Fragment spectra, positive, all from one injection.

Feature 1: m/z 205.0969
abundant (40-100%) | 188.0701 [C11H10NO2+]
less abundant (10-40%) | 146.0598 [C9H8NO+] 156.0842
low abundance (0-10%) | 115.0511 118.0652 [C8H8N+ (piece *c1c[nH]c2ccccc12)] 132.0800 [C9H10N+ (piece *Cc1c[nH]c2ccccc12)] 142.0662 143.0716 159.0877 189.0697
Result: Likely Tryptophan, NC(Cc1c[nH]c2ccccc12)C(=O)O (C11H12N2O2, [M+H]+). Confidence 0.81. It comes off at 1.0 min.
Chance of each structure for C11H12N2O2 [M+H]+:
  81% Tryptophan, NC(Cc1c[nH]c2ccccc12)C(=O)O
  19% none of these

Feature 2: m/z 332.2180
abundant (40-100%) | 86.0960 [C5H12N+] 185.1639 [C10H21N2O+]
less abundant (10-40%) | 120.0721 186.1684 199.1815 213.1609 219.1319
low abundance (0-10%) | 110.0719 129.1007 [C6H13N2O+] 130.0638 [C9H8N+]
Result: Ion C15H30N3O5+, likely [M+H]+ of C15H29N3O5; structure open. This scan alone may not settle the call. Confidence 0.92. It comes off at 0.7 min.

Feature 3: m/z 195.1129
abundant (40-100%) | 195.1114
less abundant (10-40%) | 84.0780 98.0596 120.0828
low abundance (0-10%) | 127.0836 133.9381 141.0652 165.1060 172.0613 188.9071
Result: Best ion formula, uncertain: C10H15N2O2+. It comes off at 0.9 min.

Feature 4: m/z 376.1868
abundant (40-100%) | 136.0751 [C8H10NO+] 233.1283 [C13H17N2O2+] 261.1222 [C14H17N2O3+]
less abundant (10-40%) | 86.0944 116.0702 [C5H10NO2+] 120.0783 234.1319 263.1395 279.1342 376.1851 [C19H26N3O5+ precursor]
Result: Ion C19H26N3O5+, likely [M+H]+ of C19H25N3O5; structure open. Confidence 0.82. It comes off at 1.0 min.
Chance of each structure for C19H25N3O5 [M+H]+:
  21% Pro-Tyr-Pro, O=C(NC(Cc1ccc(O)cc1)C(=O)N1CCCC1C(=O)O)C1CCCN1
  5% O=C(NC(Cc1cccc(O)c1)C(=O)N1CCCC1C(=O)O)C1CCCN1 (in silico)
  4% Tyr-Pro-Pro, NC(Cc1ccc(O)cc1)C(=O)N1CCCC1C(=O)N1CCCC1C(=O)O
  4% O=C(NC(Cc1ccccc1O)C(=O)N1CCCC1C(=O)O)C1CCCN1 (in silico)
  66% none of these

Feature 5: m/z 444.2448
abundant (40-100%) | 244.1306 [C13H16N4O+•]
less abundant (10-40%) | 86.0954 [C5H12N+] 230.1101 245.1315
low abundance (0-10%) | 86.0584 130.0464 147.0769 173.1297 227.1045 444.2504
Result: Ion C19H34N5O7+, likely [M+H]+ of C19H33N5O7; structure open. This scan alone may not settle the call. Confidence 0.86. It comes off at 0.9 min.

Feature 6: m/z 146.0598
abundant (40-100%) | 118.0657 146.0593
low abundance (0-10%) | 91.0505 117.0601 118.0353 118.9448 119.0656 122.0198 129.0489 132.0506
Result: The ion is C9H8NO+. This scan alone may not settle the call. It comes off at 0.8 min.

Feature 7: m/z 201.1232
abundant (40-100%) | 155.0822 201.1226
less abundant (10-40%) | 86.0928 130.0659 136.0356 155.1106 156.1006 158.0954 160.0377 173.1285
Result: The ion is C9H17N2O3+. This scan alone may not settle the call. It comes off at 1.0 min.

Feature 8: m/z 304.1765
abundant (40-100%) | 304.1769 [C15H22N5O2+ precursor]
less abundant (10-40%) | 98.0596 [C5H8NO+] 120.0802 217.1346 245.1276 [C14H17N2O2+]
low abundance (0-10%) | 86.0952 [C5H12N+] 130.0648 [C9H8N+] 175.0847 [C8H9N5+•] 200.1058 [C13H14NO+] 246.1328
Result: Likely N=C(N)NCCCC1NC(=O)C(Cc2ccccc2)NC1=O or a close isomer (C15H21N5O2, [M+H]+). Confidence 0.75. It comes off at 0.7 min.
Chance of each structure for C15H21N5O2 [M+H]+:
  75% N=C(N)NCCCC1NC(=O)C(Cc2ccccc2)NC1=O
  25% none of these

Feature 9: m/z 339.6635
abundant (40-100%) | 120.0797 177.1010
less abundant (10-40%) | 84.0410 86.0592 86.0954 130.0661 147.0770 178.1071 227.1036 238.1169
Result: By mass alone: 86.0592 C4H8NO+. It comes off at 1.0 min.

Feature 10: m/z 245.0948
abundant (40-100%) | 197.0906 [C9H13N2O3+]
less abundant (10-40%) | 141.0641 198.0976
low abundance (0-10%) | 84.0776 110.0699 124.0770 129.1026 [C6H13N2O+] 158.0602 [C10H8NO+] 169.0955 [C8H13N2O2+] 245.0943 [C10H17N2O3S+ precursor]
Result: Ion C10H17N2O3S+, likely [M+H]+ of C10H16N2O3S; structure open. This scan alone may not settle the call. Confidence 0.86. It comes off at 0.9 min.
Chance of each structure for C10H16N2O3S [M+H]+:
  35% CSCCC1NC(=O)C2CC(O)CN2C1=O
  5% CSCCC1N=C(O)C2CCC(O)N2C1=O (in silico)
  3% CSCCC1NC(=O)C2C(O)CCN2C1=O (in silico)
  57% none of these

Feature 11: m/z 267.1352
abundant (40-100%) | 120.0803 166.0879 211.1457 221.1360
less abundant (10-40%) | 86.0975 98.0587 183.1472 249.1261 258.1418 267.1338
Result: No confident match or formula. It comes off at 0.9 min.

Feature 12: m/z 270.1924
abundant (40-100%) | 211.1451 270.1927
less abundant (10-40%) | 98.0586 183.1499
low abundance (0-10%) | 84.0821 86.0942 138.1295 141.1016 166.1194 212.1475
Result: The ion is C12H24N5O2+. This scan alone may not settle the call. It comes off at 0.6 min.

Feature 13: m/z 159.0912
abundant (40-100%) | 159.0913 [C10H11N2+ precursor]
less abundant (10-40%) | 117.0568 [C8H7N+•] 132.0798 [C9H10N+] 142.0642 [C10H8N+]
low abundance (0-10%) | 115.0497 120.0555 130.0652 [C9H8N+] 131.0575 132.9472 133.0818
Result: Ion C10H11N2+, likely [M+H]+ of C10H10N2; structure open. This scan alone may not settle the call. Confidence 0.87. It comes off at 0.9 min.
Chance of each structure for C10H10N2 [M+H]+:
  35% 1,2,3,4-tetrahydropyrrolo[2,3-b]indole, c1ccc2c3c([nH]c2c1)NCC3
  13% 3-(aziridin-2-yl)-1H-indole, c1ccc2c(C3CN3)c[nH]c2c1
  7% 2-(1H-indol-3-yl)ethanimine, N=CCc1c[nH]c2ccccc12
  45% none of these

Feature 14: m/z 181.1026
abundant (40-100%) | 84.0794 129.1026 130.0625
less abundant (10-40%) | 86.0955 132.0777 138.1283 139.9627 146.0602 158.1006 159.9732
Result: Unassigned. It comes off at 0.6 min.

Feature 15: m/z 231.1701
abundant (40-100%) | 86.0955 [C5H12N+]
less abundant (10-40%) | 185.1638 [C10H21N2O+] 231.1680 [C11H23N2O3+ precursor]
low abundance (0-10%) | 84.0792 87.0982 110.0712 116.0704 [C5H10NO2+] 118.0866 [C5H12NO2+] 129.1006 132.1023 [C6H14NO2+]
Result: Ion C11H23N2O3+, likely [M+H]+ of C11H22N2O3; structure open. Class: Carboxylic acids and derivatives. This scan alone may not settle the call. Confidence 0.93. It comes off at 0.7 min.
Chance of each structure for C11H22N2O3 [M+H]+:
  7% Valylleucine, CC(C)CC(NC(=O)C(N)C(C)C)C(=O)O
  6% ValylIsoleucine, CCC(C)C(NC(=O)C(N)C(C)C)C(=O)O
  5% Leucylvaline, CC(C)CC(N)C(=O)NC(C(=O)O)C(C)C
  3% CCCCNCC(=O)NC(C(=O)O)C(C)C
  3% 2-(5-aminopentanoylamino)-4-methylpentanoic acid, CC(C)CC(NC(=O)CCCCN)C(=O)O
  76% none of these

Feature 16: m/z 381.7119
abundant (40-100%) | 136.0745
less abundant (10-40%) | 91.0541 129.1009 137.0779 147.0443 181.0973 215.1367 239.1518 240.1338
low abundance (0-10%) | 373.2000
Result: By mass alone: 91.0541 C7H7+. It comes off at 0.7 min.

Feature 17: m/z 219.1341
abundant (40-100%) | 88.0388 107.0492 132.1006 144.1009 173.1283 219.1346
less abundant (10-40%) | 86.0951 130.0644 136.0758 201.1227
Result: Mass differences fit H2O to 201.1227, CH2O2 to 173.1283, C2H5NO2 to 144.1009. By mass alone: 173.1283 C8H17N2O2+, 144.1009 C7H14NO2+, 88.0388 C3H6NO2+. It comes off at 0.5 min.

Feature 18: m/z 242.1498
abundant (40-100%) | 197.1284 [C10H17N2O2+] 225.1245
less abundant (10-40%) | 84.0435 [C4H6NO+] 84.0814 [C5H10N+] 86.0958 [C5H12N+] 197.0918 [C9H13N2O3+]
low abundance (0-10%) | 130.0627 147.1125 198.1326 227.1248
Result: The ion is C11H20N3O3+. This scan alone may not settle the call. Confidence 0.98. It comes off at 1.0 min.
Chance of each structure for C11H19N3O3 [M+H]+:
  30% CC(C)CC1NC(=O)C(CCC(N)=O)NC1=O
  6% CC(C)CC(NC(=O)C1CCC(=O)N1)C(N)=O
  3% CC(C)CC(N)C(=O)NC(=O)C1CCC(=O)N1 (in silico)
  61% none of these

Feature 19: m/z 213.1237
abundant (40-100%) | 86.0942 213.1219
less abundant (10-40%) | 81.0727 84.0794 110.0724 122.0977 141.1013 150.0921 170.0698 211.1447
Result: The ion is C10H17N2O3+. This scan alone may not settle the call. It comes off at 0.8 min.

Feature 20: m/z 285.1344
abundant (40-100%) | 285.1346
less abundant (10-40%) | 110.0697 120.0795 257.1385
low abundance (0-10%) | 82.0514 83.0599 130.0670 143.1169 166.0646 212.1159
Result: Best ion formula, uncertain: C15H17N4O2+. This scan alone may not settle the call. It comes off at 0.7 min.

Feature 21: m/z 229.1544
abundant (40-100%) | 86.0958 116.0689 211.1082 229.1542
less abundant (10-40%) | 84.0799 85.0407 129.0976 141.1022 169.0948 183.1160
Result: The ion is C11H21N2O3+. This scan alone may not settle the call. Some main peaks are unassigned, so the spectrum may be mixed. It comes off at 0.9 min.

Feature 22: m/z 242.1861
abundant (40-100%) | 225.1589 [C12H21N2O2+] 242.1857 [C12H24N3O2+ precursor]
less abundant (10-40%) | 84.0798 [C5H10N+] 86.0954 [C5H12N+] 112.0737 113.1070 [C6H13N2+] 141.1019 [C7H13N2O+] 152.1430 [C10H18N+] 197.1649 [C11H21N2O+] 226.1642
Result: Ion C12H24N3O2+, likely [M+H]+ of C12H23N3O2; structure open. Confidence 0.73. It comes off at 0.6 min.
Chance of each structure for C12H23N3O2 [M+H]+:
  40% 3-(4-aminobutyl)-6-(2-methylpropyl)piperazine-2,5-dione, CC(C)CC1NC(=O)C(CCCCN)NC1=O
  10% 3-(4-aminobutyl)-6-[(2S)-butan-2-yl]piperazine-2,5-dione, CCC(C)C1NC(=O)C(CCCCN)NC1=O (in silico)
  50% none of these

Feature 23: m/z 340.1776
abundant (40-100%) | 120.0798 177.1021 [C10H13N2O+]
less abundant (10-40%) | 84.0426 86.0600 [C4H8NO+] 110.0713 [C5H8N3+] 130.0626 155.0810 [C7H11N2O2+] 170.0599 [C11H8NO+] 175.1208 244.1325 [C15H18NO2+]
Result: Tentatively Alogliptin, Cn1c(=O)cc(N2CCCC(N)C2)n(Cc2ccccc2C#N)c1=O (C18H21N5O2, [M+H]+). This scan alone may not settle the call. Confidence 0.51. It comes off at 0.9 min.
Chance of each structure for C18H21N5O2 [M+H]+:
  51% Alogliptin, Cn1c(=O)cc(N2CCCC(N)C2)n(Cc2ccccc2C#N)c1=O
  49% none of these

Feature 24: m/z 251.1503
abundant (40-100%) | 110.0708 [C5H8N3+] 251.1501 [C12H19N4O2+ precursor]
less abundant (10-40%) | 86.0953 [C5H12N+] 166.0625
low abundance (0-10%) | 82.0523 83.0591 [C4H7N2+] 95.0592 [C5H7N2+] 178.1336 [C10H16N3+] 195.1133 223.1485
Result: Ion C12H19N4O2+, likely [M+H]+ of C12H18N4O2; structure open. Confidence 0.79. It comes off at 0.6 min.
Chance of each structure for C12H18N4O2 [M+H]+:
  21% Cyclo(histidyl-leucyl), CC(C)CC1NC(=O)C(Cc2cnc[nH]2)NC1=O
  79% none of these

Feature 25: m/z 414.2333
abundant (40-100%) | 244.1298
less abundant (10-40%) | 86.0947 147.0747 245.1285
low abundance (0-10%) | 130.0490 [C5H8NO3+] 143.1188 171.0774 171.1138 183.1477 [C10H19N2O+] 412.2273
Result: Ion C18H32N5O6+, likely [M+H]+ of C18H31N5O6; structure open. This scan alone may not settle the call. Confidence 0.89. It comes off at 1.0 min.
Chance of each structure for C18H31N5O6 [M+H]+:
  9% CCC(C)C(NC(=O)CN)C(=O)N1CCCC1C(=O)NC(CCC(N)=O)C(=O)O (in silico)
  4% CC(C)CC(NC(=O)CN)C(=O)N1CCCC1C(=O)NC(CCC(N)=O)C(=O)O (in silico)
  87% none of these

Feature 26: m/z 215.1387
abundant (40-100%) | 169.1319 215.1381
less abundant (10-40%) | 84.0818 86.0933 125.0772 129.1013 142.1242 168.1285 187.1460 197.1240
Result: Best ion formula, uncertain: C10H19N2O3+. It comes off at 0.7 min.

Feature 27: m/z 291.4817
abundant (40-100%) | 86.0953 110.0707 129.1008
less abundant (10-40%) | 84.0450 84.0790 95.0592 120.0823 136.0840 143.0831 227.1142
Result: Unknown. It comes off at 1.0 min.

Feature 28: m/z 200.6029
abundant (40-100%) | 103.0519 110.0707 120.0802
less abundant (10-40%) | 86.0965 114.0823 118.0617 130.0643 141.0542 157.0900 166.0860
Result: No confident match or formula. It comes off at 0.9 min.

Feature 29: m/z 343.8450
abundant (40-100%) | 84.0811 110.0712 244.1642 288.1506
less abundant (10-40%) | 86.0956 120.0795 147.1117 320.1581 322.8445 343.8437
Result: By mass alone: 110.0712 C5H8N3+, 86.0956 C5H12N+. Possible markers: 110.0712 (histidine immonium), 86.0956 (leucine or isoleucine immonium). It comes off at 0.6 min.

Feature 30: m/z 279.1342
abundant (40-100%) | 116.0692 [C5H10NO2+] 120.0810 136.0741 [C8H10NO+]
less abundant (10-40%) | 84.0798 [C5H10N+] 86.0575 107.0481 [C7H7O+] 129.1002 159.1092 215.0896 268.1361
Result: [M+H]+ of C14H18N2O4; a weak lead is tyrosyl-proline, NC(Cc1ccc(O)cc1)C(=O)N1CCCC1C(=O)O or something close to it. Confidence 0.59. It comes off at 0.7 min.
Chance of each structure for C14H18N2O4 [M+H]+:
  21% tyrosyl-proline, NC(Cc1ccc(O)cc1)C(=O)N1CCCC1C(=O)O
  79% none of these

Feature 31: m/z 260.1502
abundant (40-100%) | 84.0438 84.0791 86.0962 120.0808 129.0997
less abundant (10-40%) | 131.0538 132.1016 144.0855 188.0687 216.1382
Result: By mass alone: 132.1016 C6H14NO2+, 86.0962 C5H12N+, 84.0438 C4H6NO+. Possible markers: 86.0962 (leucine or isoleucine immonium), 84.0438 (glutamate or glutamine fragment). It comes off at 1.0 min.

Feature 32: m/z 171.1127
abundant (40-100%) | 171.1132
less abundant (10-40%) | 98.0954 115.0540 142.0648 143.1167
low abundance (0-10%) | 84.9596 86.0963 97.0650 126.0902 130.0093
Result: Ion C8H15N2O2+, likely [M+H]+ of C8H14N2O2; structure open. It comes off at 0.9 min.

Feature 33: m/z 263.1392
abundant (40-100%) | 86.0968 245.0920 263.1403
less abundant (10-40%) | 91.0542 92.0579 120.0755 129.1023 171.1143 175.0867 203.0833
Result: By mass alone: 129.1023 C6H13N2O+, 91.0542 C7H7+. Possible markers: 91.0542 (benzyl or tropylium). It comes off at 1.0 min.

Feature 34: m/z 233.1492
abundant (40-100%) | 86.0968 [C5H12N+] 132.1008 [C6H14NO2+] 187.1436 [C9H19N2O2+] 233.1491
less abundant (10-40%) | 75.0622 87.0986 107.0474 136.0762 188.1512 215.1395
Result: Ion C10H21N2O4+, likely [M+H]+ of C10H20N2O4; structure open. Confidence 0.84. It comes off at 0.6 min.
Chance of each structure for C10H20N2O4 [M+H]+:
  6% 2-[(3-amino-2-hydroxybutanoyl)amino]-4-methylpentanoic acid, CC(C)CC(NC(=O)C(O)C(C)N)C(=O)O
  4% Threonylleucine, CC(C)CC(NC(=O)C(N)C(C)O)C(=O)O
  90% none of these

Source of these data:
Organism listed for the study: Homo sapiens
Instrument: maXis
Extract: SPE, 100% methanol elution
Strain: Fusobacterium sp. CM22
Method: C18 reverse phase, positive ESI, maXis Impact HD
Setting: anaerobic
Medium: brain heart infusion broth
Material: culture supernatant
Study: HMP cultures full set
Repository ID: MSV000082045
